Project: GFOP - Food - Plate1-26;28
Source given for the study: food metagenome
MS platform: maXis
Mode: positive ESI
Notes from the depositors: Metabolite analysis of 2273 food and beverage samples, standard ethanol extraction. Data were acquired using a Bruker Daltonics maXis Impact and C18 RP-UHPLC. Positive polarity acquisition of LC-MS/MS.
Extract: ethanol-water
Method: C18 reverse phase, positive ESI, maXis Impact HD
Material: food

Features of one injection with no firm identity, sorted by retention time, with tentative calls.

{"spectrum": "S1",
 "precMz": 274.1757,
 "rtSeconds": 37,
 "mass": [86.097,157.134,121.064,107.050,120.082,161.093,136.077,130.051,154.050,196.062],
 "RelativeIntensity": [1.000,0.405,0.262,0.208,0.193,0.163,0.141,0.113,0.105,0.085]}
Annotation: Small ions: 157.134 C8H17N2O+, 86.097 C5H12N+. Commonly read as 86.097 (leucine or isoleucine immonium), though other structures fit. Candidate ion formulas, none certain: C12H24N3O4+ (score 0.23, explains 57%). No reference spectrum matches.

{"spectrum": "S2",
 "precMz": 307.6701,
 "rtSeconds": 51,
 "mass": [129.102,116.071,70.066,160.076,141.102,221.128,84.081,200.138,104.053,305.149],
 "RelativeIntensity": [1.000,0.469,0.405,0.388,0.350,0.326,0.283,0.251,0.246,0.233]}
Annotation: Small ions: 84.081 C5H10N+. Commonly read as 84.081 (lysine or pipecolate immonium), though other structures fit. No formula scored well. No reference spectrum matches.

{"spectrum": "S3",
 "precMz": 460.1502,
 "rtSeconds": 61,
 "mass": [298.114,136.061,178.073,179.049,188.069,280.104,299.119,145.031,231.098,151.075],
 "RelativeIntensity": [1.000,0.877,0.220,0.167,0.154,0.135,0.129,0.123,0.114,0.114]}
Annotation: Ion C17H26N5O8S+, likely [M+H]+ of C17H25N5O8S; structure open. Estimated probability 0.88.
Possible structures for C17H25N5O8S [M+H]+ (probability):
- 0.20 CSCC1OC(n2cnc3c(NCC(=O)C(O)C(O)C(O)CO)ncnc32)C(O)C1O (in silico)
- 0.80 not listed
Peak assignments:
- 231.098 = C9H15N2O5+
- 188.069 = C11H10NO2+
- 151.075 = C9H11O2+
- 145.031 = C6H9O2S+
- 136.061 = C5H6N5+

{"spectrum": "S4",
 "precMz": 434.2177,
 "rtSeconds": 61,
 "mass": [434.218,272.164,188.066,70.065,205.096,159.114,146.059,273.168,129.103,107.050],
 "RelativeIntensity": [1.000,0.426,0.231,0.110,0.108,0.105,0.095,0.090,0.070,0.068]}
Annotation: Mass differences fit C6H10O5 to 272.164. Small ions: 70.065 C4H8N+. Commonly read as 70.065 (proline immonium), though other structures fit. No formula scored well. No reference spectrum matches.

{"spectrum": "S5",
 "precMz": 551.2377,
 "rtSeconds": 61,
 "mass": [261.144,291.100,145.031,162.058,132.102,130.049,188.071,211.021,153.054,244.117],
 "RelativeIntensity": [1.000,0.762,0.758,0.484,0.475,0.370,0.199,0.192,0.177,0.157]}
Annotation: Small ions: 130.049 C5H8NO3+. No formula scored well. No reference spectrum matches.

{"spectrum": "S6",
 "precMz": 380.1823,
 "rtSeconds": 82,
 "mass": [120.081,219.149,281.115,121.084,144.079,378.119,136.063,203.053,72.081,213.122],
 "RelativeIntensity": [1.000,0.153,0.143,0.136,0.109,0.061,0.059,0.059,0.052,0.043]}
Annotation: Tentatively Asp-Val-Phe, CC(C)C(NC(=O)C(N)CC(=O)O)C(=O)NC(Cc1ccccc1)C(=O)O or a related isomer (C18H25N3O6, [M+H]+). Estimated probability 0.52.
Peak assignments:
- 219.149 = C13H19N2O+
- 213.122 = C10H17N2O3+
- 203.053 = C8H11O6+
- 144.079 = C10H10N+
- 120.081 = C8H10N+
- 72.081 = C4H10N+

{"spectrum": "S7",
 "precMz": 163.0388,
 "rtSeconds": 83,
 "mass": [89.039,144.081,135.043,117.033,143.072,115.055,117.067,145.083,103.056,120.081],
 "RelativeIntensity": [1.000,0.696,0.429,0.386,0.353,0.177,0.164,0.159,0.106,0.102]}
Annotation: Mass differences fit CO to 135.043, CH2O2 to 117.033, C2H2O3 to 89.039. Small ions: 115.055 C9H7+, 89.039 C7H5+. No formula scored well. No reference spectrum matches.

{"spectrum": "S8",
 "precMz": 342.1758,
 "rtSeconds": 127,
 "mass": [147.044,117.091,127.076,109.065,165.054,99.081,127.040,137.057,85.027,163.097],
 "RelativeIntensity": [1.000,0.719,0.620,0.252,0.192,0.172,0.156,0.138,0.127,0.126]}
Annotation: Small ions: 127.076 C7H11O2+, 109.065 C7H9O+. No formula scored well. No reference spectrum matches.

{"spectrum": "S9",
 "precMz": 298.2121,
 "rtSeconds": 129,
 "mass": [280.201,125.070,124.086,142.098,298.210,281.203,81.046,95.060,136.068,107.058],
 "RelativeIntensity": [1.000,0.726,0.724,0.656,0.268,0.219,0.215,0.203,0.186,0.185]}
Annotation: Ion C15H28N3O3+, likely [M+H]+ of C15H27N3O3; structure open. Estimated probability 0.71.
Peak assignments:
- 298.210 = C15H28N3O3+ precursor
- 280.201 = C15H26N3O2+ (loss of H2O)
- 142.098 = C6H12N3O+
- 125.070 = C6H9N2O+
- 124.086 = C6H10N3+
- 95.060 = C5H7N2+

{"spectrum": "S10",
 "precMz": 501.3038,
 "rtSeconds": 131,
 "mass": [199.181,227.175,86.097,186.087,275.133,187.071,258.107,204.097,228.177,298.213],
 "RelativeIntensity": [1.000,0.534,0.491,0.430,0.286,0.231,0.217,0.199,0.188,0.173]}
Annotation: Small ions: 86.097 C5H12N+. Commonly read as 86.097 (leucine or isoleucine immonium), though other structures fit. No formula scored well. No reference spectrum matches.

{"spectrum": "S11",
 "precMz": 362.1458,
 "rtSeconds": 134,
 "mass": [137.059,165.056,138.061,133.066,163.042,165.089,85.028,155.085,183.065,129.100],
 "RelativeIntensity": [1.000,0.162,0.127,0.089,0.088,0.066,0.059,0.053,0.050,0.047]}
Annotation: Small ions: 155.085 C12H11+, 85.028 C4H5O2+. No formula scored well. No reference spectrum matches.

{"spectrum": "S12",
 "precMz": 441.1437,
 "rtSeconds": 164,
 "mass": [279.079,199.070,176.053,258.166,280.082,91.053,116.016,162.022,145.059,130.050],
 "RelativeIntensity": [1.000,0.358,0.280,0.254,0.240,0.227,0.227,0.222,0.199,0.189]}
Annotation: Small ions: 145.059 C5H9N2O3+, 130.050 C5H8NO3+, 91.053 C7H7+. Commonly read as 91.053 (benzyl or tropylium), though other structures fit. No formula scored well. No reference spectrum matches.

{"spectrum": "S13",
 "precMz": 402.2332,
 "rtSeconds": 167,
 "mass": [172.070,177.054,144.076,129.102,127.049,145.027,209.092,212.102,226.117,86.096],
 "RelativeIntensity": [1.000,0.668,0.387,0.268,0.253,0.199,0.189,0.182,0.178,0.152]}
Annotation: Best ion formula, uncertain: C17H32N5O6+. Estimated probability 0.54.
Peak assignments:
- 226.117 = C10H16N3O3+
- 212.102 = C9H14N3O3+
- 209.092 = C10H13N2O3+
- 177.054 = C10H9O3+
- 172.070 = C6H10N3O3+
- 145.027 = C9H5O2+
- 144.076 = C5H10N3O2+
- 129.102 = C6H13N2O+
- 86.096 = C5H12N+

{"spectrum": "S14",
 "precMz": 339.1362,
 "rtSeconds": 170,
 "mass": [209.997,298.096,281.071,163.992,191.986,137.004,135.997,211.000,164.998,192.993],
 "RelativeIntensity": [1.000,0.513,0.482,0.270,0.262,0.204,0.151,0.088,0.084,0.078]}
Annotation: Candidate ion formulas, none certain: C16H23N2O4S+ (score 0.17, explains 74%). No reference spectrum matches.

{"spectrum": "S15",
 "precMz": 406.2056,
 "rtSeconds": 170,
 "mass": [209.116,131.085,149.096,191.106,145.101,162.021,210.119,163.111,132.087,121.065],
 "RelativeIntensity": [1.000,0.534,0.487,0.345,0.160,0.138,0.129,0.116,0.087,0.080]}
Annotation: Tentatively 12:4+3O fatty acyl hexoside, O=C(O)CC1CCC(=O)C1CC=CCCOC1OC(CO)C(O)C(O)C1O or a related isomer (C18H28O9, [M+NH4]+). Estimated probability 0.68.
Peak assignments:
- 209.116 = C12H17O3+
- 191.106 = C12H15O2+
- 163.111 = C11H15O+
- 149.096 = C10H13O+
- 145.101 = C11H13+
- 131.085 = C10H11+
- 121.065 = C8H9O+

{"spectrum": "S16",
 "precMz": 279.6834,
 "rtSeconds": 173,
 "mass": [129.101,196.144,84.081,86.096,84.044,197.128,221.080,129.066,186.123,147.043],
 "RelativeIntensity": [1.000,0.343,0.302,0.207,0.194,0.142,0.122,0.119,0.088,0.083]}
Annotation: No formula scored well. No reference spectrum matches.

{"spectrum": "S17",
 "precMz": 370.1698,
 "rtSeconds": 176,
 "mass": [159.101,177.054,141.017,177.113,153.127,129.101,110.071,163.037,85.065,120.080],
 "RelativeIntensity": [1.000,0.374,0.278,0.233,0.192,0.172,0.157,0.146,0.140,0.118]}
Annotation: Small ions: 120.080 C8H10N+, 85.065 C5H9O+. No formula scored well. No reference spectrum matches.

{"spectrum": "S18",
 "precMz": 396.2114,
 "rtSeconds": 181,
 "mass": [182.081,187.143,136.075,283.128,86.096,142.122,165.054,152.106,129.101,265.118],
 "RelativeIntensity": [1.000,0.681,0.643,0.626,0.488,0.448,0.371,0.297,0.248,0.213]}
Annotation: Tentatively Ile-Thr-Tyr, CCC(C)C(N)C(=O)NC(C(=O)NC(Cc1ccc(O)cc1)C(=O)O)C(C)O or a related isomer (C19H29N3O6, [M+H]+). Likely class: Polypeptides. Estimated probability 0.52.
Peak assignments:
- 283.128 = C13H19N2O5+
- 265.118 = C13H17N2O4+
- 187.143 = C9H19N2O2+
- 182.081 = C9H12NO3+
- 165.054 = C9H9O3+
- 152.106 = C9H14NO+
- 142.122 = C8H16NO+
- 136.075 = C8H10NO+
- 129.101 = C6H13N2O+
- 86.096 = C5H12N+

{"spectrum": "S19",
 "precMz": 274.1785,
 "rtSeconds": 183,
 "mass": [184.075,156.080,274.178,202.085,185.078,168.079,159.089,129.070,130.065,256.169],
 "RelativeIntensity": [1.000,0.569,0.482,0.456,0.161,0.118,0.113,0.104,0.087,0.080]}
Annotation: Candidate ion formulas, none certain: C17H24NO2+ (score 0.53, explains 40%). The first would be C17H23NO2 as [M+H]+. Under C17H24NO2+: peaks explained: 256.169 C17H22NO+, 202.085 C12H12NO2+, 156.080 C11H10N+, 130.065 C9H8N+, 129.070 C10H9+. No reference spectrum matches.

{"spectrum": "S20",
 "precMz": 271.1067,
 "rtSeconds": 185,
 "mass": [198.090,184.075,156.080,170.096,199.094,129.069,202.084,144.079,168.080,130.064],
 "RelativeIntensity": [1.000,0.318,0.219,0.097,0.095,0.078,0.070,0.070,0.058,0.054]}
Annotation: Candidate ion formulas, none certain: C15H15N2O3+ (score 0.85, explains 89%). The first would be C15H14N2O3 as [M+H]+. Under C15H15N2O3+: fragment formulas: 202.084 C12H12NO2+, 198.090 C13H12NO+, 184.075 C12H10NO+, 170.096 C12H12N+, 168.080 C12H10N+, 156.080 C11H10N+, 144.079 C10H10N+, 130.064 C9H8N+, 129.069 C10H9+. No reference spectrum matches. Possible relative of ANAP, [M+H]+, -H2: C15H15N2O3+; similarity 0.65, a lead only.

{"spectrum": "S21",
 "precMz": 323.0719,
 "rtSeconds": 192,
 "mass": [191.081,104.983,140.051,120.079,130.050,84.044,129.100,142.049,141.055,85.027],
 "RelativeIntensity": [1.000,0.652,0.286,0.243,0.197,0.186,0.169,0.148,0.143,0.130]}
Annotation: [M+H]+ of C11H18N2O5S2; best candidate, uncertain: gamma-glutamyl-S-allylmercaptocysteine, C=CCSSCC(NC(=O)CCC(N)C(=O)O)C(=O)O. Estimated probability 0.70.
Possible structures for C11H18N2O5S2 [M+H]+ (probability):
- 0.70 gamma-glutamyl-S-allylmercaptocysteine, C=CCSSCC(NC(=O)CCC(N)C(=O)O)C(=O)O
- 0.30 not listed
Peak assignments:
- 191.081 = C10H11N2O2+
- 142.049 = C6H8NO3+
- 141.055 = C7H9O3+
- 140.051 = C7H10NS+
- 130.050 = C5H8NO3+
- 120.079 = C8H10N+
- 85.027 = C4H5O2+
- 84.044 = C4H6NO+

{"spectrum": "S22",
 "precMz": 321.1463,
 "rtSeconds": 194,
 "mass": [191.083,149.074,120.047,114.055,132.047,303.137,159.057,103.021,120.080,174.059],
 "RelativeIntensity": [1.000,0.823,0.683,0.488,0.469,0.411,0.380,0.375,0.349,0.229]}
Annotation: Mass differences fit H2O to 303.137. Candidate ion formulas, none certain: C13H25N2O5S+ (score 0.53, explains 90%). The first would be C13H24N2O5S as [M+H]+. Under C13H25N2O5S+: assigned ions: 303.137 C13H23N2O4S+, 191.083 C7H15N2O2S+, 174.059 C7H12NO2S+, 159.057 C6H11N2OS+, 149.074 C5H13N2OS+, 132.047 C5H10NOS+, 120.080 C8H10N+, 120.047 C4H10NOS+, 114.055 C5H8NO2+, 103.021 C4H7OS+. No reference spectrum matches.

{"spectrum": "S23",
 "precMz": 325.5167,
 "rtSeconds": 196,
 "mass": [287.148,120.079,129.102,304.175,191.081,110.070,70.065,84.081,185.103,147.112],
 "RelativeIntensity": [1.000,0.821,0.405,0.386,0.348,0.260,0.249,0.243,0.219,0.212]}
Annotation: Small ions: 84.081 C5H10N+, 70.065 C4H8N+. Commonly read as 84.081 (lysine or pipecolate immonium), 70.065 (proline immonium), though other structures fit. No formula scored well. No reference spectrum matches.

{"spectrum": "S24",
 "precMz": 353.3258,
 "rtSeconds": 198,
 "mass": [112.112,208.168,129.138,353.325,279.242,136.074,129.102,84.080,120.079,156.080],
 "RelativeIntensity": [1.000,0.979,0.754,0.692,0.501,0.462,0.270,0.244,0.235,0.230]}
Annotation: Best ion formula, uncertain: C20H41N4O+. Estimated probability 0.78.
Peak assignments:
- 353.325 = C20H41N4O+ precursor
- 279.242 = C17H31N2O+ (loss of C3H10N2)
- 208.168 = C13H22NO+
- 156.080 = C11H10N+
- 129.138 = C7H17N2+
- 129.102 = C6H13N2O+
- 120.079 = C8H10N+
- 112.112 = C7H14N+
- 84.080 = C5H10N+

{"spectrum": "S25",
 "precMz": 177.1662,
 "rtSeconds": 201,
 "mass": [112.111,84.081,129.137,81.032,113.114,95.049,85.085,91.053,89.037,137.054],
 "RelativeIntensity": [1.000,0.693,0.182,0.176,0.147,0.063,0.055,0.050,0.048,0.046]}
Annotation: No formula scored well. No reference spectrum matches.

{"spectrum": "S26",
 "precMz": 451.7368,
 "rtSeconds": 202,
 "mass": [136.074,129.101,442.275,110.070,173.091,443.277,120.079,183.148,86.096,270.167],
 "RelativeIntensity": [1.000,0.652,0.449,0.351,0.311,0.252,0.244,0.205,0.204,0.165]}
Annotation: Small ions: 86.096 C5H12N+. Commonly read as 86.096 (leucine or isoleucine immonium), though other structures fit. No formula scored well. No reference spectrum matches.

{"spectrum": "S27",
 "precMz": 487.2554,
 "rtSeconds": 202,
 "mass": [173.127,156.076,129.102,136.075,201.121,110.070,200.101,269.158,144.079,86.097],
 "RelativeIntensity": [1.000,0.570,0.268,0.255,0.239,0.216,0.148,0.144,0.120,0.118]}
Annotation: Small ions: 86.097 C5H12N+. No formula scored well. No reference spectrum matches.

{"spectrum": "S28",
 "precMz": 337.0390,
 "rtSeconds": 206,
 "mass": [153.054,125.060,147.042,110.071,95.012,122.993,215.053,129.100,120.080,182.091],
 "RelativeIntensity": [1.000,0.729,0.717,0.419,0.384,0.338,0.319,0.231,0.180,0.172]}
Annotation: Candidate ion formulas, none certain: C8H15N2NaO9P+ (score 0.62, explains 88%). The first would be C8H15N2O9P as [M+Na]+. Under C8H15N2NaO9P+: peaks explained: 215.053 C7H12NaO6+, 125.060 C7H9O2+, 122.993 C2H3O6+, 120.080 C8H10N+, 95.012 C5H3O2+. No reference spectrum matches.

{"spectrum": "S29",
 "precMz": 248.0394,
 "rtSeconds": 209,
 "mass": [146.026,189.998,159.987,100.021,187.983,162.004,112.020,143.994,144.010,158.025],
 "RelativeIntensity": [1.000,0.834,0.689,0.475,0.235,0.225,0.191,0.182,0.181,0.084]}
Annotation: Candidate ion formulas, none certain: C9H14NO3S2+ (score 0.12, explains 88%). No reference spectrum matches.

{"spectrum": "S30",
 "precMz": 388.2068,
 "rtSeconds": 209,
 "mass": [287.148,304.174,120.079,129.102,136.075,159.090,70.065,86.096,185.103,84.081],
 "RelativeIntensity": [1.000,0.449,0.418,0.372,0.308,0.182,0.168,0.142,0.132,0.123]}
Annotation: Small ions: 86.096 C5H12N+, 84.081 C5H10N+, 70.065 C4H8N+. Commonly read as 70.065 (proline immonium), though other structures fit. Candidate ion formulas, none certain: C17H30N3O7+ (score 0.14, explains 87%). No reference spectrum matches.
